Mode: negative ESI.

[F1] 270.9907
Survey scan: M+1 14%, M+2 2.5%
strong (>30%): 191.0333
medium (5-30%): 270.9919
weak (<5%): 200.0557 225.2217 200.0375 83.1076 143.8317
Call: Precursor loses SO3 to 191.0333. Likely formula C10H8O7S ([M-H]-, ion C10H7O7S-). Estimated probability 0.74. It comes off at 75 s. Collision energy 30.

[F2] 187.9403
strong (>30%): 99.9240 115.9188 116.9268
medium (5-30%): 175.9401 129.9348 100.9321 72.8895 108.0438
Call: Likely inorganic or metal-containing ion. Estimated probability 0.80. It comes off at 77 s. Collision energy 30.

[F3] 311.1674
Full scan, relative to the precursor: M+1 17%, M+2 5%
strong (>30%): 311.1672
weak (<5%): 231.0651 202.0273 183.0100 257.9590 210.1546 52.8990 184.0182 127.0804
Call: Ion formula C17H27O3S-; adduct and structure open. This scan alone may not settle the call. It comes off at 77 s. Collision energy 30.

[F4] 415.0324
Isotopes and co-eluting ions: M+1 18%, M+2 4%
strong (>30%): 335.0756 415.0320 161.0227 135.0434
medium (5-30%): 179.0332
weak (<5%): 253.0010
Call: Precursor loses SO3 to 335.0756. Fragments: 335.0756 C16H15O8-, 179.0332 C9H7O4-, 161.0227 C9H5O3-, 135.0434 C8H7O2-. Ion formula probably C16H15O11S-. Estimated probability 0.58. It comes off at 78 s. Collision energy 30.
Ranked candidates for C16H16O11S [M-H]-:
O=C(C=Cc1ccc(O)c(O)c1)OC1CC(C(=O)O)=CC(O)C1OS(=O)(=O)O, p=0.27
something else, p=0.73

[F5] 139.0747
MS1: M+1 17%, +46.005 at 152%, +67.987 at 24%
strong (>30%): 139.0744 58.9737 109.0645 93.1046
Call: Precursor loses CH2O to 109.0645. Ion formula probably C8H11O2-. May be an in-source fragment. It comes off at 84 s. Collision energy 30.

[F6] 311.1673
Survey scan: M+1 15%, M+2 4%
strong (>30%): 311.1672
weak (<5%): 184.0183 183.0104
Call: Likely formula C17H28O3S ([M-H]-, ion C17H27O3S-). Class: Benzene and substituted derivatives. This scan alone may not settle the call. Estimated probability 0.93. It comes off at 84 s. Collision energy 30.
Ranked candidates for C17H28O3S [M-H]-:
4-undecan-2-ylbenzenesulfonic acid, CCCCCCCCCC(C)c1ccc(S(=O)(=O)O)cc1, p=0.17
something else, p=0.83

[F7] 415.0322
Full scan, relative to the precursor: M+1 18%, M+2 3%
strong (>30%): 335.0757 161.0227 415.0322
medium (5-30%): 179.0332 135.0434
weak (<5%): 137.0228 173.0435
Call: Precursor loses SO3 to 335.0757. Assigned ions: 335.0757 C16H15O8-, 179.0332 C9H7O4-, 161.0227 C9H5O3-. Ion formula probably C16H15O11S-. Estimated probability 0.58. It comes off at 85 s. Collision energy 30.
Ranked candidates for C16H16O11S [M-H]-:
O=C(C=Cc1ccc(O)c(O)c1)OC1CC(C(=O)O)=CC(O)C1OS(=O)(=O)O, p=0.27
something else, p=0.73

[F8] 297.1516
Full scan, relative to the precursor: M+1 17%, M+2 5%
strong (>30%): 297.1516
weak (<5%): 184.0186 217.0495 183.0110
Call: Likely formula C16H26O3S ([M-H]-, ion C16H25O3S-). Class: Benzene and substituted derivatives. This scan alone may not settle the call. Estimated probability 0.92. It comes off at 85 s. Collision energy 30.
Ranked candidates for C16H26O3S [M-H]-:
4-decan-2-ylbenzenesulfonic acid, CCCCCCCCC(C)c1ccc(S(=O)(=O)O)cc1, p=0.21
4-decan-3-ylbenzenesulfonic acid, CCCCCCCC(CC)c1ccc(S(=O)(=O)O)cc1, p=0.05
C10-LAS, CCCCCCC(CCC)c1ccc(S(=O)(=O)O)cc1, p=0.04
4-decan-5-ylbenzenesulfonic acid, CCCCCC(CCCC)c1ccc(S(=O)(=O)O)cc1, p=0.04
something else, p=0.66

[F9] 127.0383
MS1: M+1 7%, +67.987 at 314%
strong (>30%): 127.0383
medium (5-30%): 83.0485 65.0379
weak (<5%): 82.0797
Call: Precursor loses CO2 to 83.0485. Ion formula C6H7O3-; adduct and structure open. This scan alone may not settle the call. Estimated probability 0.94. It comes off at 86 s. Collision energy 30.

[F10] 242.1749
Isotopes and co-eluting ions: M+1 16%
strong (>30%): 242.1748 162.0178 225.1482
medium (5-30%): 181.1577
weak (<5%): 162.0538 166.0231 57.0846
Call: Precursor loses NH3 to 225.1482. Fragment formulas: 225.1482 C13H21O3-, 181.1577 C12H21O-. Likely formula C13H25NO3 ([M-H]-, ion C13H24NO3-). It comes off at 88 s. Collision energy 30.

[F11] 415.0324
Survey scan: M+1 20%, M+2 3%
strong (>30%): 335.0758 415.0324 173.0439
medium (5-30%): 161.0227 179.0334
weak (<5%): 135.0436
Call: Precursor loses SO3 to 335.0758. Main product ions: 335.0758 C16H15O8-, 179.0334 C9H7O4-, 173.0439 C7H9O5-, 161.0227 C9H5O3-. Ion formula probably C16H15O11S-. Estimated probability 0.58. It comes off at 88 s. Collision energy 30.
Ranked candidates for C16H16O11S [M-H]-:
O=C(C=Cc1ccc(O)c(O)c1)OC1CC(C(=O)O)=CC(O)C1OS(=O)(=O)O, p=0.27
something else, p=0.73

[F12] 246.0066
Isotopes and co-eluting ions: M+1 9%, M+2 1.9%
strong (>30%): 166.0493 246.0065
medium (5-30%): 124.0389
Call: Precursor loses SO3 to 166.0493. Main product ions: 166.0493 C8H8NO3-, 124.0389 C6H6NO2-. Likely formula C8H9NO6S ([M-H]-, ion C8H8NO6S-). Estimated probability 0.89. It comes off at 89 s. Collision energy 30.
Ranked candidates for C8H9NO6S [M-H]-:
[5-(2-aminoacetyl)-2-hydroxyphenyl] hydrogen sulfate, NCC(=O)c1ccc(O)c(OS(=O)(=O)O)c1, p=0.08
CCc1ccc(OS(=O)(=O)O)cc1[N+](=O)[O-] (in silico), p=0.08
(5-acetamido-2-hydroxyphenyl) hydrogen sulfate, CC(=O)Nc1ccc(O)c(OS(=O)(=O)O)c1, p=0.03
something else, p=0.81

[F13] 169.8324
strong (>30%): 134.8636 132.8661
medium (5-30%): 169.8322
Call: Likely inorganic or metal-containing ion. Estimated probability 0.65. It comes off at 89 s. Collision energy 30.

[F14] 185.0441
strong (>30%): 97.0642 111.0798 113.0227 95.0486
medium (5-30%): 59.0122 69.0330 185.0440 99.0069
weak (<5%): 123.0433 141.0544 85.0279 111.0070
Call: Likely formula C8H10O5 ([M-H]-, ion C8H9O5-). This scan alone may not settle the call. Estimated probability 0.84. The spectrum may be mixed. It comes off at 93 s. Collision energy 30.
Ranked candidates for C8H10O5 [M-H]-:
4-hydroxycyclohexene-1,2-dicarboxylic acid, O=C(O)C1=C(C(=O)O)CC(O)CC1, p=0.07
CC1=C(CO)C(=O)OC1CC(=O)O (in silico), p=0.06
something else, p=0.87

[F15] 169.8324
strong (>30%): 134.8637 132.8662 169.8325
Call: Likely inorganic or metal-containing ion. Estimated probability 0.65. It comes off at 94 s. Collision energy 30.

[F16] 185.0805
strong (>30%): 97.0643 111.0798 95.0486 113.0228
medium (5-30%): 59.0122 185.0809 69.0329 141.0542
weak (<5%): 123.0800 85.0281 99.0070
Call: Precursor loses C2H2O3 to 111.0798. Ranked ion formulas (unconfirmed): C9H13O4- 0.94. Top candidate: [M-H]- of C9H14O4. If C9H13O4-: fragments: 113.0228 C5H5O3-, 111.0798 C7H11O-, 97.0643 C6H9O-, 95.0486 C6H7O-. The spectrum may be mixed. It comes off at 94 s. Collision energy 30.

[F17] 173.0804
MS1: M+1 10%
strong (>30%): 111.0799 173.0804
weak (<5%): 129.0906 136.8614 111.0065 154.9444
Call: Fragments: 129.0906 C7H13O2-, 111.0799 C7H11O-. Likely formula C8H14O4 ([M-H]-, ion C8H13O4-). Estimated probability 0.88. It comes off at 96 s. Collision energy 30.
Ranked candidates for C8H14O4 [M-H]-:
Suberic acid, O=C(O)CCCCCCC(=O)O, p=0.21
2,4-dimethyladipic acid, CC(CC(=O)O)CC(C)C(=O)O, p=0.04
something else, p=0.75

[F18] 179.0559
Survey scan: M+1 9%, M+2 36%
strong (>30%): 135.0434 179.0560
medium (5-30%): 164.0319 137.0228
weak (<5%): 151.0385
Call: Likely formula C7H8N4O2 ([M-H]-, ion C7H7N4O2-). This scan alone may not settle the call. Estimated probability 0.84. It comes off at 98 s. Collision energy 30.
Ranked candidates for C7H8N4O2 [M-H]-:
Theophylline, Cn1c(=O)c2[nH]cnc2n(C)c1=O, p=0.19
1,9-dimethyl-7H-purine-6,8-dione, Cn1cnc2c([nH]c(=O)n2C)c1=O, p=0.07
Paraxanthine, Cn1c(O)nc2ncn(C)c2c1=O, p=0.05
1,7-dimethyl-9H-purine-6,8-dione, Cn1cnc2[nH]c(=O)n(C)c2c1=O, p=0.03
something else, p=0.66

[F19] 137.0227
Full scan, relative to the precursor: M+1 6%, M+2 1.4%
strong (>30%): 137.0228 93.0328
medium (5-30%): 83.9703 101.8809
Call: Precursor loses CO2 to 93.0328. Ion formula probably C7H5O3-. Estimated probability 0.52. It comes off at 99 s. Collision energy 30.
Ranked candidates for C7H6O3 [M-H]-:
Salicylic acid, O=C(O)c1ccccc1O, p=0.34
something else, p=0.66

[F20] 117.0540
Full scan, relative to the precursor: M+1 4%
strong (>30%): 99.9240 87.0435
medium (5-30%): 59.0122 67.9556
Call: Precursor loses CH2O to 87.0435. Fragments: 87.0435 C4H7O2-, 59.0122 C2H3O2-. Ion formula C5H9O3-; adduct and structure open. It comes off at 100 s. Collision energy 30.

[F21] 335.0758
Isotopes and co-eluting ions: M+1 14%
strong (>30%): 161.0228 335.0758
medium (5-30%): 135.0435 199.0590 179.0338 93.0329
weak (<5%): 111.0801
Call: Peaks explained: 199.0590 C9H11O5-, 179.0338 C9H7O4-, 161.0228 C9H5O3-, 135.0435 C8H7O2-, 93.0329 C6H5O-. Likely formula C16H16O8 ([M-H]-, ion C16H15O8-). Class: Cinnamic acids and derivatives. Estimated probability 0.85. It comes off at 101 s. Collision energy 30.
Ranked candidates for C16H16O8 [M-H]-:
3-Caffeoylquinic acid lactone, O=C(C=Cc1ccc(O)c(O)c1)OC1CC2(O)CC(OC2=O)C1O, p=0.10
4-Caffeoyl-1,5-quinide, O=C(C=Cc1ccc(O)c(O)c1)OC1C(O)CC2(O)CC1OC2=O, p=0.09
4-o-caffeoylshikimic acid, O=C(C=Cc1ccc(O)c(O)c1)OC1C(O)C=C(C(=O)O)CC1O, p=0.04
Dactylifric acid, O=C(C=Cc1ccc(O)c(O)c1)OC1C=C(C(=O)O)CC(O)C1O, p=0.04
O=C(C=Cc1ccc(O)c(O)c1)OC1CC2(O)CC(O)C1OC2=O, p=0.03
something else, p=0.70

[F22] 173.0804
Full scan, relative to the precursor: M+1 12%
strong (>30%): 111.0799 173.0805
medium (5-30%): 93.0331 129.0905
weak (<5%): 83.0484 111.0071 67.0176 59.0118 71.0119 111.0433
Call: Precursor loses CO2 to 129.0905. Peaks explained: 129.0905 C7H13O2-, 111.0799 C7H11O-, 93.0331 C6H5O-, 83.0484 C5H7O-. [M-H]- of C8H14O4, probably Suberic acid, O=C(O)CCCCCCC(=O)O. Class: Fatty Acyls. Estimated probability 0.81. It comes off at 102 s. Collision energy 30.
Ranked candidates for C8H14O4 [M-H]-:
Suberic acid, O=C(O)CCCCCCC(=O)O, p=0.81
something else, p=0.19

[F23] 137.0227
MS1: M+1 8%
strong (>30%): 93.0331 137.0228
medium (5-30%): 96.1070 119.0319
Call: Precursor loses CO2 to 93.0331. Ion formula probably C7H5O3-. Estimated probability 0.52. It comes off at 103 s. Collision energy 30.
Ranked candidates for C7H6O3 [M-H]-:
Salicylic acid, O=C(O)c1ccccc1O, p=0.27
something else, p=0.73

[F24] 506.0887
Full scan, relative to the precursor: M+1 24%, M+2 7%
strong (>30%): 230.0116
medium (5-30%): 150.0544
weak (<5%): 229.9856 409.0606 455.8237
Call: Ranked ion formulas (unconfirmed): C26H20NO8S- 0.18. It comes off at 104 s. Collision energy 30.

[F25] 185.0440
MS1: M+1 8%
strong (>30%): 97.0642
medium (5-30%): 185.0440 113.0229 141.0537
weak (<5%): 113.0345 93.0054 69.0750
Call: Fragment formulas: 113.0229 C5H5O3-, 97.0642 C6H9O-. Likely formula C8H10O5 ([M-H]-, ion C8H9O5-). Estimated probability 0.85. It comes off at 108 s. Collision energy 30.
Ranked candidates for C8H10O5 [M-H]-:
3-(2,6-dioxooxan-3-yl)propanoic acid, O=C(O)CCC1CCC(=O)OC1=O, p=0.09
7-oxabicyclo[4.1.0]heptane-1,6-dicarboxylic acid, O=C(O)C12CCCCC1(C(=O)O)O2, p=0.04
something else, p=0.87

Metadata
Organism or sample type: Homo sapiens
Acquired on: Thermo Q Exactive Plus Orbitrap
Preparation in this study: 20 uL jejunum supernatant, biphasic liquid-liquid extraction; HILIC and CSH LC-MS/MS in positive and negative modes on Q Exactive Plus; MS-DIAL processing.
Method: HILIC, negative mode
Time: time point 8
Material: jejunum lumen supernatant
This injection: factor: Time point 8
Study: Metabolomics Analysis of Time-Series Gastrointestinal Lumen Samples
